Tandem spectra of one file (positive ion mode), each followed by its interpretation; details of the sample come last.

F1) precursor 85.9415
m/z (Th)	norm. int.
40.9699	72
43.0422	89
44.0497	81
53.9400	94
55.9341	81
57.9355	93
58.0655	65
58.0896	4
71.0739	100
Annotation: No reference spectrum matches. No confident formula.

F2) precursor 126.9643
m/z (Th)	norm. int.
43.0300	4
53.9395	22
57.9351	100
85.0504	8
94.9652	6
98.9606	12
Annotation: Likely inorganic or metal-containing ion.

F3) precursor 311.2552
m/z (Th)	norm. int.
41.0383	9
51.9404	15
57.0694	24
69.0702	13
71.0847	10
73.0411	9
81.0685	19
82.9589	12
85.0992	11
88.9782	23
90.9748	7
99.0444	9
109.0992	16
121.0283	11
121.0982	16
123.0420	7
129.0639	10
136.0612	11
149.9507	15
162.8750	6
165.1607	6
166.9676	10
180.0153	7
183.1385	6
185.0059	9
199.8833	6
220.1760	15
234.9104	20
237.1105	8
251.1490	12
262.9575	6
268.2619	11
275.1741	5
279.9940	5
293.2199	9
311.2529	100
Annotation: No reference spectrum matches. No confident formula. Low-mass fragments fit 99.0444 C5H7O2+, 71.0847 C5H11+, 69.0702 C5H9+, 57.0694 C4H9+, 41.0383 C3H5+.

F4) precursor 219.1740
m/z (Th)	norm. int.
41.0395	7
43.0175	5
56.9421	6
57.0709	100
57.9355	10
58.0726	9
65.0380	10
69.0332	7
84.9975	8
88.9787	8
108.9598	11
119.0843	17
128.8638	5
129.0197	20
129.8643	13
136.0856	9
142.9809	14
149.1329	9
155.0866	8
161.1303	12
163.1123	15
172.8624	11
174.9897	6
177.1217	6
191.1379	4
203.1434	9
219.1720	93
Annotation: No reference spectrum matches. No confident formula. Mass differences fit C4H8 to 163.1123. Low-mass fragments fit 163.1123 C11H15O+, 149.1329 C11H17+, 65.0380 C5H5+, 43.0175 C2H3O+, 41.0395 C3H5+.

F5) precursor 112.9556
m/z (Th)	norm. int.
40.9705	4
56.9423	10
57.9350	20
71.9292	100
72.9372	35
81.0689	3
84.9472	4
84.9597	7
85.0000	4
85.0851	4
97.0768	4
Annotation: Likely inorganic or metal-containing ion.

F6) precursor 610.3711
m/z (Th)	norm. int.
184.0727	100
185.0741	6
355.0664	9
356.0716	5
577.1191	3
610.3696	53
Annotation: Ion C29H57NO10P+, likely [M+H]+ of C29H56NO10P; structure open. Likely class: Glycerophospholipids.
Peak assignments: m/z 610.3696 precursor; m/z 356.0716 C11H19NO10P+; m/z 184.0727 C5H15NO4P+

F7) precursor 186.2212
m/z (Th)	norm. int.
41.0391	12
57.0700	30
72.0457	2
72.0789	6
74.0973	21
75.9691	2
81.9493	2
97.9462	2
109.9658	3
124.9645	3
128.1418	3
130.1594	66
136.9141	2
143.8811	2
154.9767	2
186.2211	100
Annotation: Best ion formula, uncertain: C12H28N+. The call may need more than this one scan.
Peak assignments: m/z 186.2211 precursor; m/z 130.1594 C8H20N+ (C4H8 lost); m/z 74.0973 C4H12N+ (C8H16 lost); m/z 57.0700 C4H9+ (C8H19N lost); m/z 41.0391 C3H5+ (C9H23N lost)

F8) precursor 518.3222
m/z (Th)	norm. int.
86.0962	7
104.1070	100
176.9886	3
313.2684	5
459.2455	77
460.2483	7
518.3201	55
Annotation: Likely the lipid LPC 16:0 (C24H50NO7P, [M+Na]+).
Peak assignments: m/z 518.3201 precursor; m/z 459.2455 C21H41NaO7P+ (C3H9N lost); m/z 104.1070 C5H14NO+; m/z 86.0962 C5H12N+

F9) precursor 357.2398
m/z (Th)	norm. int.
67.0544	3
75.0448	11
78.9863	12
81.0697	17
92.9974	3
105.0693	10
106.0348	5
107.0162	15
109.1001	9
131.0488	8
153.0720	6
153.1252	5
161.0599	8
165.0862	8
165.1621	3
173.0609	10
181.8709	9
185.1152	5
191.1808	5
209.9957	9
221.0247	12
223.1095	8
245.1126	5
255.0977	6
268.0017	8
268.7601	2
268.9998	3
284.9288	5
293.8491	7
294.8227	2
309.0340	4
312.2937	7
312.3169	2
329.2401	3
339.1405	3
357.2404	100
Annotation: Best ion formula, uncertain: C21H34NaO3+.

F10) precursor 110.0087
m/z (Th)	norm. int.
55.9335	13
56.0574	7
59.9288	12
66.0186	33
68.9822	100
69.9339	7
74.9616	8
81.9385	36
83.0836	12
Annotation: Likely inorganic or metal-containing ion.

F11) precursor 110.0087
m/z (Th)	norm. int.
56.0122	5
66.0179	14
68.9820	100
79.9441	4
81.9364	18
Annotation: Likely inorganic or metal-containing ion.

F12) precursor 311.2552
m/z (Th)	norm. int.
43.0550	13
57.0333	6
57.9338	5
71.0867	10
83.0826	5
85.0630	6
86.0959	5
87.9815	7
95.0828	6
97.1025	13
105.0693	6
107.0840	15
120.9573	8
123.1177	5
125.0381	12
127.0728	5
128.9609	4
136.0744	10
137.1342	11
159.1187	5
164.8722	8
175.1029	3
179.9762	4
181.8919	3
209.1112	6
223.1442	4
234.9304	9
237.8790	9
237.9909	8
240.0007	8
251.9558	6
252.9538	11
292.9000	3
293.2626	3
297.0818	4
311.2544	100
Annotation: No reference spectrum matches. No confident formula. Low-mass fragments fit 105.0693 C8H9+, 86.0959 C5H12N+, 57.0333 C3H5O+, 43.0550 C3H7+.

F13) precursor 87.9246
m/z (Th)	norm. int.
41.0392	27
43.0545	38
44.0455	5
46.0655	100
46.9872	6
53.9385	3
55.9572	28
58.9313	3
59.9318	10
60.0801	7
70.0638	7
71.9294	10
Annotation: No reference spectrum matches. No confident formula.

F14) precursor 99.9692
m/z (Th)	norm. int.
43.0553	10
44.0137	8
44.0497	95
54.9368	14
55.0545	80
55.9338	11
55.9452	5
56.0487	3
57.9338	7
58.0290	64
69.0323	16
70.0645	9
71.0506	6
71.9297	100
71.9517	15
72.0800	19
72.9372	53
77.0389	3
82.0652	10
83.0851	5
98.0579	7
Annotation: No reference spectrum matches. No confident formula.

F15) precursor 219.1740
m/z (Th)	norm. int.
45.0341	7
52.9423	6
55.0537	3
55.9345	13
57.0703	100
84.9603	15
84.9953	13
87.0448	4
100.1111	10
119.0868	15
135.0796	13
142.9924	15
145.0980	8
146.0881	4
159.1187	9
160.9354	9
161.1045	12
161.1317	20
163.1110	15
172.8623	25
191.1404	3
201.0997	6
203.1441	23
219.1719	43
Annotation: Ion C15H23O+, likely [M+H]+ of C15H22O; structure open.
Peak assignments: m/z 219.1719 precursor; m/z 163.1110 C11H15O+ (C4H8 lost); m/z 161.1317 C12H17+ (C3H6O lost); m/z 135.0796 C9H11O+ (C6H12 lost); m/z 57.0703 C4H9+ (C11H14O lost); m/z 45.0341 C2H5O+ (C13H18 lost)

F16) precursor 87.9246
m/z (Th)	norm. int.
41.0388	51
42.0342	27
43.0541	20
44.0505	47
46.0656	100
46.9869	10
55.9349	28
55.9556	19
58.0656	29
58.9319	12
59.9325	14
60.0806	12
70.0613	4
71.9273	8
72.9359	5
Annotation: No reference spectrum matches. No confident formula.

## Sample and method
Organism: Homo sapiens
MS platform: 6545 Q-TOF LC/MS
Study: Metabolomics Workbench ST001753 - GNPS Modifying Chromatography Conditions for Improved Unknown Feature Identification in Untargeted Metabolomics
Keywords: GNPS
